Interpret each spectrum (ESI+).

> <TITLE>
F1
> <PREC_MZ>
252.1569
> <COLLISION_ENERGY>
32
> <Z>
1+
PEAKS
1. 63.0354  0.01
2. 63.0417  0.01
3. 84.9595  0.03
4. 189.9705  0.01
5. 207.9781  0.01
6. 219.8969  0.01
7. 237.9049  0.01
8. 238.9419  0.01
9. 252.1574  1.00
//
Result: The ion is C12H23NNaO3+. Another ion of the same compound would help confirm this. RT = 10.8 min

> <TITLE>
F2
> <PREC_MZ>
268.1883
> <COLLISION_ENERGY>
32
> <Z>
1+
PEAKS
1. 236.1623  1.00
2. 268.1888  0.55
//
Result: Tentative composition C13H27NNaO3+. This scan alone may not settle the call. RT = 11.0 min.
Assigned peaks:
  236.1623 C12H23NNaO2+
  268.1888 C13H27NNaO3+ (precursor)

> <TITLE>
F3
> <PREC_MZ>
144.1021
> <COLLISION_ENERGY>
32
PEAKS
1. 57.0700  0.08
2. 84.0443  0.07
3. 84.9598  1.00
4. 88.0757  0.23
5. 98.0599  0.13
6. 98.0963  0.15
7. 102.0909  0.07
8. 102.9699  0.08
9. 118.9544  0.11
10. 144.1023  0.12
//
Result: The ion is C7H14NO2+. The spectrum may be mixed. RT = 10.7 min

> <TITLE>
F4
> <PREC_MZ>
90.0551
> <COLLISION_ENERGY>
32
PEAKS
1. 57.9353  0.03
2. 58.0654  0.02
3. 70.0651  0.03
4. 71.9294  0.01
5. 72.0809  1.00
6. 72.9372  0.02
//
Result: Tentative composition C3H8NO2+. Some main peaks are unassigned, so the spectrum may be mixed. The spectrum may be mixed. RT = 11.0 min

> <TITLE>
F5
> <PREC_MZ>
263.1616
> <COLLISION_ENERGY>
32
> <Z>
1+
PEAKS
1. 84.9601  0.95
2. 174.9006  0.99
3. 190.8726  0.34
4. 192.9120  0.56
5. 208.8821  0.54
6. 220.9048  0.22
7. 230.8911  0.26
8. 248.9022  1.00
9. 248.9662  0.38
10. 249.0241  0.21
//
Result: Reads as inorganic or metal-containing ion. The spectrum may be mixed. RT = 11.1 min

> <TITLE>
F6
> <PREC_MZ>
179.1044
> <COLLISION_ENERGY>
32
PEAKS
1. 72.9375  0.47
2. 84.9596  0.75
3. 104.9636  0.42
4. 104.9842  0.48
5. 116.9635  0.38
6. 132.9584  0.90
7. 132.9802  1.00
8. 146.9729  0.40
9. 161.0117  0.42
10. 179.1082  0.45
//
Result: Formula: undetermined. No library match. The spectrum may be mixed. RT = 10.8 min

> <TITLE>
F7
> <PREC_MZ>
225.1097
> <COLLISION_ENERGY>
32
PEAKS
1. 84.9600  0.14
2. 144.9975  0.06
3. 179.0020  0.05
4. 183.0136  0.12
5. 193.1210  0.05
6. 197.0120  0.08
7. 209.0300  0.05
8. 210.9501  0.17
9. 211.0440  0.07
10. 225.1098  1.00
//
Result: Tentative composition C10H18NaO4+. Another ion of the same compound would help confirm this. The spectrum may be mixed. RT = 10.7 min

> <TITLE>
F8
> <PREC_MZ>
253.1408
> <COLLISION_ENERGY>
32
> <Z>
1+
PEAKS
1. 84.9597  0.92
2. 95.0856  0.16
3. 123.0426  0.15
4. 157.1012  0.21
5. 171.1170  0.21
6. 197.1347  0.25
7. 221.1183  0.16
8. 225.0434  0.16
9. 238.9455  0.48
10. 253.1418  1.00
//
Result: Reads as inorganic or metal-containing ion. This scan alone may not settle the call. The spectrum may be mixed. RT = 11.1 min

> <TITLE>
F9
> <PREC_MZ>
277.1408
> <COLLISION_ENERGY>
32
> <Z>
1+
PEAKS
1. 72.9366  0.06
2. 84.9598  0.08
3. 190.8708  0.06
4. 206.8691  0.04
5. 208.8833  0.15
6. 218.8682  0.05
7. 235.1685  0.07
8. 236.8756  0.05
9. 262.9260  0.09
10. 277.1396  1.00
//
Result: Reads as inorganic or metal-containing ion. RT = 10.7 min

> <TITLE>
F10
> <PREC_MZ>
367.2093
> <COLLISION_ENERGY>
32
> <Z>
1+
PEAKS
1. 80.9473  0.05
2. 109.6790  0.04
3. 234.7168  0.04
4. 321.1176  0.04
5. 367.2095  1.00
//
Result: Tentative composition C18H32NaO6+. This scan alone may not settle the call. RT = 11.1 min

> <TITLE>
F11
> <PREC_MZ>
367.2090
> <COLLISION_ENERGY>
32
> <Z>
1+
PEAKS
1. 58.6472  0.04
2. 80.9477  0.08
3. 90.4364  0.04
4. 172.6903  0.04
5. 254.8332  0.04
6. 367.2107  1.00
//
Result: Tentative composition C18H32NaO6+. This scan alone may not settle the call. RT = 10.9 min

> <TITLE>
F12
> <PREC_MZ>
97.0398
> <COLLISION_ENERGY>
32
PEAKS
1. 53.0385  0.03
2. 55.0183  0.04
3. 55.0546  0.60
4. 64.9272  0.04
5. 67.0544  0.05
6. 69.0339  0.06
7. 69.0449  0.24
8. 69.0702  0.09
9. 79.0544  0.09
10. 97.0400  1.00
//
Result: The ion is C4H5N2O+. This scan alone may not settle the call. The spectrum may be mixed. RT = 10.9 min

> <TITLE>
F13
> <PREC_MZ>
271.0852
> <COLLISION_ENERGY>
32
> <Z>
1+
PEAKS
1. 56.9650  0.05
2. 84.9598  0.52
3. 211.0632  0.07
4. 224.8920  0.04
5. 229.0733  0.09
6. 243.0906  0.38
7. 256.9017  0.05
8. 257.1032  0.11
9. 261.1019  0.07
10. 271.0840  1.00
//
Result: Reads as calcium adduct ion (CaC11H19O5+). RT = 11.0 min

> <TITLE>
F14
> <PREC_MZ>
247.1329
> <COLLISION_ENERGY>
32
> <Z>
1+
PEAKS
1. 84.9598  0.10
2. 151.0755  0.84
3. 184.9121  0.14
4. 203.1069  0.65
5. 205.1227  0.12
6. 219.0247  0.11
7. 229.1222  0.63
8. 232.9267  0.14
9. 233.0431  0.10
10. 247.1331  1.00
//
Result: The ion is C15H19O3+. RT = 11.0 min.
Assigned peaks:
  151.0755 C9H11O2+
  203.1069 C13H15O2+
  205.1227 C13H17O2+
  229.1222 C15H17O2+
  247.1331 C15H19O3+ (precursor)
Possible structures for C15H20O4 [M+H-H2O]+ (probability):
  30% Gamma-CEHC, Cc1c(O)cc2c(c1C)OC(C)(CCC(=O)O)CC2
  6% Cc1cc2c(c(C)c1O)CCC(C)(CCC(=O)O)O2
  4% Cc1cc(O)c(C)c2c1OC(C)(CCC(=O)O)CC2
  60% not listed

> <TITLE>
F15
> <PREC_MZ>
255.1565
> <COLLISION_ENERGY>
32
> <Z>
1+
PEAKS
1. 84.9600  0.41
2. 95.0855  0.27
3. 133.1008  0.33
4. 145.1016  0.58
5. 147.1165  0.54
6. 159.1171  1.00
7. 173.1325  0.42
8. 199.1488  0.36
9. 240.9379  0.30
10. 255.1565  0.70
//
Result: Formula: undetermined. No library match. The spectrum may be mixed. RT = 11.1 min

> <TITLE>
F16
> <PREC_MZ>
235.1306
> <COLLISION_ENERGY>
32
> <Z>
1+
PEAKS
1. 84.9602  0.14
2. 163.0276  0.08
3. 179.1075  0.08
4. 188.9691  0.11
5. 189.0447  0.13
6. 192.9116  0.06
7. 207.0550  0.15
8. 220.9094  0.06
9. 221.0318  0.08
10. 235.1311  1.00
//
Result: The ion is C12H20NaO3+. Another ion of the same compound would help confirm this. RT = 10.7 min

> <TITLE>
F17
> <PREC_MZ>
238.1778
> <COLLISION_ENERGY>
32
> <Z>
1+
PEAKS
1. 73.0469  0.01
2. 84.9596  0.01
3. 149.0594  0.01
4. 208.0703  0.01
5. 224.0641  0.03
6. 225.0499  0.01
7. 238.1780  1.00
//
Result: The ion is C12H25NNaO2+. Another ion of the same compound would help confirm this. RT = 11.1 min

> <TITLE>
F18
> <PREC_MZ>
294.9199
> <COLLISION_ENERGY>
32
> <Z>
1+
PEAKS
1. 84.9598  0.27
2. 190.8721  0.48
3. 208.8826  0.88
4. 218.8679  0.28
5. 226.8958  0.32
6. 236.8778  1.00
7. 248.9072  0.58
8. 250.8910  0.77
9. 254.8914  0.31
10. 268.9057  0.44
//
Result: Reads as inorganic or metal-containing ion. The spectrum may be mixed. RT = 10.7 min

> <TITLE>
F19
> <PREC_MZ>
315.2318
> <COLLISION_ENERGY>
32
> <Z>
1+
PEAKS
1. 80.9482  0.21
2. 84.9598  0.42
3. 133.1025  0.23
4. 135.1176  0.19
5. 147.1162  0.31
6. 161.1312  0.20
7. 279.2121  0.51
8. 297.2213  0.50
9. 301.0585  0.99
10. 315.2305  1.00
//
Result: Tentative composition C21H31O2+. RT = 11.0 min

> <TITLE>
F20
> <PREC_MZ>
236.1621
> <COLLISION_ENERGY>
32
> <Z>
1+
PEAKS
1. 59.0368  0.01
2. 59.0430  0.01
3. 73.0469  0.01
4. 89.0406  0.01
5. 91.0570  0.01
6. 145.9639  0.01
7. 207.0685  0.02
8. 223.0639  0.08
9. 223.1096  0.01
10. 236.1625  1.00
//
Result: Reads as siloxane background ion. RT = 11.0 min

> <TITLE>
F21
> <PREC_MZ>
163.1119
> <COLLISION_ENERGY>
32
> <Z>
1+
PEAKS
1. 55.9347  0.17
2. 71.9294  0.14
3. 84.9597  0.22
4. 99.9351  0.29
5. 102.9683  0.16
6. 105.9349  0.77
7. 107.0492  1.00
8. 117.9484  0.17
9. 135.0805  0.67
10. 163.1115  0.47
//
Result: Reads as inorganic or metal-containing ion. The spectrum may be mixed. RT = 11.1 min

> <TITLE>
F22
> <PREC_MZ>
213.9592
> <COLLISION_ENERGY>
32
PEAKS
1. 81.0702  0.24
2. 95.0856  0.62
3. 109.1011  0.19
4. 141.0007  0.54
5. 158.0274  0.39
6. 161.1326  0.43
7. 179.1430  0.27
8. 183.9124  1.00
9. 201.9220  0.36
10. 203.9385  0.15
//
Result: Formula: undetermined. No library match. The spectrum may be mixed. RT = 11.0 min

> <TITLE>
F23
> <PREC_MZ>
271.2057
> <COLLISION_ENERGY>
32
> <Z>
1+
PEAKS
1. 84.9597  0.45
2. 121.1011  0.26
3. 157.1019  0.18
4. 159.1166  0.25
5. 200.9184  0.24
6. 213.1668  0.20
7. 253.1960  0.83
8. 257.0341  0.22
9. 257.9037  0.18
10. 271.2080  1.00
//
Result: Neutral losses: H2O to 253.1960. Small ions: 159.1166 C12H15+, 157.1019 C12H13+, 121.1011 C9H13+. Formula: undetermined. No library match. RT = 11.1 min

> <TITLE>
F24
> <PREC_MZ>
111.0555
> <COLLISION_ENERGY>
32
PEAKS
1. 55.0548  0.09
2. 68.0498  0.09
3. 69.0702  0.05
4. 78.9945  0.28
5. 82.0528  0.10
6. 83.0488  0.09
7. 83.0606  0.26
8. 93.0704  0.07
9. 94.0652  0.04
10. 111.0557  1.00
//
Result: Likely formula C5H6N2O ([M+H]+, ion C5H7N2O+). The spectrum may be mixed. RT = 10.9 min.
Assigned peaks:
  55.0548 C4H7+
  68.0498 C4H6N+
  83.0606 C4H7N2+
  111.0557 C5H7N2O+ (precursor)
Possible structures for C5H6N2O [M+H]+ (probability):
  44% Imidazole-4-acetaldehyde, O=CCc1c[nH]cn1
  56% not listed

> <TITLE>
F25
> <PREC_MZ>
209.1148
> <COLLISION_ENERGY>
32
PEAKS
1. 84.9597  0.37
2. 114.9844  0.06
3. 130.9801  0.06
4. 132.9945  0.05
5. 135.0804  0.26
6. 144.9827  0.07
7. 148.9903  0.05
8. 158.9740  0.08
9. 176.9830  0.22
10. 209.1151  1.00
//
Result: The ion is C10H18NaO3+. Another ion of the same compound would help confirm this. RT = 10.9 min

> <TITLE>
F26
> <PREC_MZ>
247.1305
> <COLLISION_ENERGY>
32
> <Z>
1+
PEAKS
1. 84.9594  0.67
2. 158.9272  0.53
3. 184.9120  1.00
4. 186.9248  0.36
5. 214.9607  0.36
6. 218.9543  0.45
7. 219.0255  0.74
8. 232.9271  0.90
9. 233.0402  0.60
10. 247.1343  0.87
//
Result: Tentative composition C13H20NaO3+. This scan alone may not settle the call. The spectrum may be mixed. RT = 10.6 min

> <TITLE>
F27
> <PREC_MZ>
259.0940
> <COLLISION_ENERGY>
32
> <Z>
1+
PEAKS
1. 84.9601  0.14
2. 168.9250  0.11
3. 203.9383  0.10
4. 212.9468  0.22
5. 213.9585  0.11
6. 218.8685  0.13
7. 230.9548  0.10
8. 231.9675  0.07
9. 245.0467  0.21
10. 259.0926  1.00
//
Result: Reads as inorganic or metal-containing ion. RT = 10.7 min

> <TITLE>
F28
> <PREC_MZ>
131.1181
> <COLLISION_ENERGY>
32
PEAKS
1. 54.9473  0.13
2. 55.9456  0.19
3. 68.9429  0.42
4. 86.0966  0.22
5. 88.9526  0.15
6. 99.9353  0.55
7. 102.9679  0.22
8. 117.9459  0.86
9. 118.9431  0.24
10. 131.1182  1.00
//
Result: Reads as inorganic or metal-containing ion. The spectrum may be mixed. RT = 10.9 min

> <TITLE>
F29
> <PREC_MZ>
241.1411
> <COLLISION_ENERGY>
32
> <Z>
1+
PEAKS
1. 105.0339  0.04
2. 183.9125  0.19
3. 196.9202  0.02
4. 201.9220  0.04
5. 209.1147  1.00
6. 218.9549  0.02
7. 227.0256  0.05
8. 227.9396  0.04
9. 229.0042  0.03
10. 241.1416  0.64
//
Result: Tentative composition C11H22NaO4+. This scan alone may not settle the call. RT = 11.0 min.
Assigned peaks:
  209.1147 C10H18NaO3+
  241.1416 C11H22NaO4+ (precursor)

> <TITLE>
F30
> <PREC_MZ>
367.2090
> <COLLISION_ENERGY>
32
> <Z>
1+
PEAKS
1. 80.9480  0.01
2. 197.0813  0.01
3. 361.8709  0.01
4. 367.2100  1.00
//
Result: Tentative composition C18H32NaO6+. This scan alone may not settle the call. RT = 11.0 min

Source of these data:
Species: Homo sapiens
Mass spectrometer: Thermo Q Exactive HF-X Orbitrap
Material: NIST SRM 1950 blood plasma
Run type: standard
Run details: chromatography: Reversed phase; Acquity UPLC HSS T3 C18 (100 x 2.1mm, 1.8um)
Project: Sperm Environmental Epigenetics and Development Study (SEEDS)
